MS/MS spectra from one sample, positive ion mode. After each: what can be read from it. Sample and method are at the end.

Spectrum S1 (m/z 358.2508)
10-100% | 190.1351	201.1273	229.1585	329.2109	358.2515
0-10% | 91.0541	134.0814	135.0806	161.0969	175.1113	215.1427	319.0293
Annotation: Tentative formulas, best first: C19H37NO3P+ (88% of fragment height). Small ions: 135.0806 C9H11O+, 134.0814 C5H12NO3+, 91.0541 C7H7+. Retention time: 11.6 min.

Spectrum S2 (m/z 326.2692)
10-100% | 81.0701 [C6H9+]	95.0855 [C7H11+]	96.0808 [C6H10N+]	115.9258	140.1431 [C9H18N+]	170.1181 [C9H16NO2+]	182.1911 [C12H24N+]	193.8924	212.1648 [C12H22NO2+]	261.8947	308.2591 [C19H34NO2+]
Annotation: Ion C19H36NO3+, likely [M+H]+ of C19H35NO3; structure open. Estimated probability 0.74. Retention time: 11.7 min.

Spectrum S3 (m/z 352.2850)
10-100% | 109.1010 [C8H13+]	119.0857 [C9H11+]	161.1330 [C12H17+]	174.9532	242.1237	306.7987	308.3531
Annotation: Best ion formula, uncertain: C21H38NO3+. Estimated probability 0.90. Retention time: 11.7 min.
Possible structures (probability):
  C=C1CCC2C(CNCCO)C(C3(C)CCC(O)CC3O)CCC12C as [M+H]+, p=0.22
  Grindelic acid methyl ester, COC(=O)CC1(C)CCC2(O1)C(C)=CCC1C(C)(C)CCCC12C as [M+NH4]+, p=0.15
  other, p=0.63

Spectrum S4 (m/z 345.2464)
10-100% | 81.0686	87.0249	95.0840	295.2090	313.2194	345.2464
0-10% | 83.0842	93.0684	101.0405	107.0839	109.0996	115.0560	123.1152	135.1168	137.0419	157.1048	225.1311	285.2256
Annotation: Tentative formulas, best first: C19H37O3S+ (42% of fragment height). Neutral losses: CH4O to 313.2194. Retention time: 11.8 min.

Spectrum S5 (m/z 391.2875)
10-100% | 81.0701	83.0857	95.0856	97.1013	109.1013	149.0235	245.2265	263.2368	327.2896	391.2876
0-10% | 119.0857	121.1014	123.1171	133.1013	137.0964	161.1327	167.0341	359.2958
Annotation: Tentative formulas, best first: C21H43O4S+ (96% of fragment height). Small ions: 161.1327 C12H17+, 137.0964 C9H13O+, 133.1013 C10H13+, 123.1171 C9H15+, 121.1014 C9H13+, 119.0857 C9H11+, 109.1013 C8H13+, 97.1013 C7H13+, 95.0856 C7H11+, 83.0857 C6H11+, 81.0701 C6H9+. Retention time: 11.8 min.

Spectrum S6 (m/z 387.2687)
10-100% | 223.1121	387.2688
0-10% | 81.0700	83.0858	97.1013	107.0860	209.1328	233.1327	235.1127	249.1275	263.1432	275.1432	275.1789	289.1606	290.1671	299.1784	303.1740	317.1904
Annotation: Tentative formulas, best first: C28H35O+ (91% of fragment height). If C28H35O+: fragments: 317.1904 C23H25O+, 303.1740 C22H23O+, 275.1789 C21H23+, 275.1432 C20H19O+, 263.1432 C19H19O+, 249.1275 C18H17O+, 235.1127 C17H15O+, 233.1327 C18H17+, 223.1121 C16H15O+, 209.1328 C16H17+, 107.0860 C8H11+, 97.1013 C7H13+, 83.0858 C6H11+, 81.0700 C6H9+. Retention time: 11.9 min.

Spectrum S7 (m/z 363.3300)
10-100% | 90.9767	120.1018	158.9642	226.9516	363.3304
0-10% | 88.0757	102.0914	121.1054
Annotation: Small ions: 120.1018 C5H14NO2+, 102.0914 C5H12NO+. Retention time: 12.6 min.

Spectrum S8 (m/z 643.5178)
10-100% | 79.0544 [C6H7+]	81.0701 [C6H9+]	83.0857 [C6H11+]	95.0855 [C7H11+]	262.2528 [C18H32N+]	280.2632 [C18H34NO+]	500.4828 [C34H62NO+]	518.4933 [C34H64NO2+]
0-10% | 91.0542 [C7H7+]	93.0699 [C7H9+]	94.0651 [C6H8N+]	96.0808 [C6H10N+]	97.1012 [C7H13+]	105.0699 [C8H9+]	109.1012 [C8H13+]	119.0855 [C9H11+]	133.1011 [C10H13+]	256.2634 [C16H34NO+]
Annotation: Ion C36H72N2O5P+, likely [M+H]+ of C36H71N2O5P; structure open. Estimated probability 0.71. Retention time: 13.1 min.
Possible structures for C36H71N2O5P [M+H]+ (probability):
  CCCCCCCCCC=CCCC=CC(O)C(COP(=O)(O)CCN)NC(=O)CCCCCCCCCCCCCCC, p=0.34
  other, p=0.66

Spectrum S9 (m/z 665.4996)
10-100% | 130.0029	148.0135 [C2H8NNaO3P+]	540.4755 [C34H63NNaO2+]	558.4861	665.4999 [C36H71N2NaO5P+ precursor]
0-10% | 101.9716
Annotation: Tentatively CCCCCCCCCC=CCCC=CC(O)C(COP(=O)(O)CCN)NC(=O)CCCCCCCCCCCCCCC or a related isomer (C36H71N2O5P, [M+Na]+). This ion alone may not settle the call. Estimated probability 0.53. Retention time: 13.1 min.

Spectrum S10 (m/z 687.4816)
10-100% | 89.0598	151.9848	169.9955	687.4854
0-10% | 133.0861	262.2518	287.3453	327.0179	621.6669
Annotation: Small ions: 133.0861 C6H13O3+, 89.0598 C4H9O2+. Retention time: 13.1 min.

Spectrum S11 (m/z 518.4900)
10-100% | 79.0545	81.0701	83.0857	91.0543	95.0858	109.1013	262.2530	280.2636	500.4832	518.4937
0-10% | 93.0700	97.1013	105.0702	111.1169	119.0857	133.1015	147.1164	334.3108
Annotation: Small ions: 133.1015 C10H13+, 119.0857 C9H11+, 109.1013 C8H13+, 105.0702 C8H9+, 97.1013 C7H13+, 95.0858 C7H11+, 93.0700 C7H9+, 91.0543 C7H7+, 83.0857 C6H11+, 81.0701 C6H9+, 79.0545 C6H7+. Retention time: 13.1 min.

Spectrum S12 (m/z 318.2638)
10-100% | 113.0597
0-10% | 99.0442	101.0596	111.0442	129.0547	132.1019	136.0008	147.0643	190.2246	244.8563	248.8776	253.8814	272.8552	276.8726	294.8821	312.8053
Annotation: Tentative formulas, best first: C17H36NO4+ (53% of fragment height). If C17H36NO4+: main product ions: 113.0597 C6H9O2+, 101.0596 C5H9O2+, 99.0442 C5H7O2+. Retention time: 13.4 min.

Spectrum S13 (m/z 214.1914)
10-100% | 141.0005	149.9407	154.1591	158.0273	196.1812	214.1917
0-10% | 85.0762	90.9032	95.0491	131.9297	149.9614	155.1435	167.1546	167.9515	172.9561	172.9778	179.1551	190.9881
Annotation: Best ion formula, uncertain: C11H24N3O+. The call may need more than this one scan. Retention time: 13.4 min.

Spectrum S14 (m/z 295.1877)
10-100% | 253.8808	271.8469	277.1433	295.1876 [C15H28NaO4+ precursor]
0-10% | 81.0701 [C6H9+]	93.0698 [C7H9+]	105.0701 [C8H9+]	119.0856 [C9H11+]	133.1012 [C10H13+]	137.0958 [C9H13O+]	147.0809 [C10H11O+]	157.1013 [C12H13+]	161.0966 [C11H13O+]	171.1174 [C13H15+]	175.1119 [C12H15O+]	189.1278 [C13H17O+]	203.1066	217.1232
Annotation: Ion C15H28NaO4+, likely [M+Na]+ of C15H28O4; structure open. This ion alone may not settle the call. Estimated probability 0.92. Retention time: 13.5 min.

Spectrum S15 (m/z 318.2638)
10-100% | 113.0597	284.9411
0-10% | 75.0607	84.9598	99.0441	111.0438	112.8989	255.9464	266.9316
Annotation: Tentative formulas, best first: C17H36NO4+ (49% of fragment height). If C17H36NO4+: assigned ions: 113.0597 C6H9O2+, 111.0438 C6H7O2+, 99.0441 C5H7O2+. Retention time: 13.9 min.

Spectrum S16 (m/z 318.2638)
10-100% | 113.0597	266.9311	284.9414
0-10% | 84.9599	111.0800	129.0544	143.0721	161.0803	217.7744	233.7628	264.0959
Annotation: Tentative formulas, best first: C17H36NO4+ (37% of fragment height). Small ions: 113.0597 C6H9O2+. Retention time: 14.9 min.

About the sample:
Source given for the study: environmental samples
Instrument: Q Exactive
Study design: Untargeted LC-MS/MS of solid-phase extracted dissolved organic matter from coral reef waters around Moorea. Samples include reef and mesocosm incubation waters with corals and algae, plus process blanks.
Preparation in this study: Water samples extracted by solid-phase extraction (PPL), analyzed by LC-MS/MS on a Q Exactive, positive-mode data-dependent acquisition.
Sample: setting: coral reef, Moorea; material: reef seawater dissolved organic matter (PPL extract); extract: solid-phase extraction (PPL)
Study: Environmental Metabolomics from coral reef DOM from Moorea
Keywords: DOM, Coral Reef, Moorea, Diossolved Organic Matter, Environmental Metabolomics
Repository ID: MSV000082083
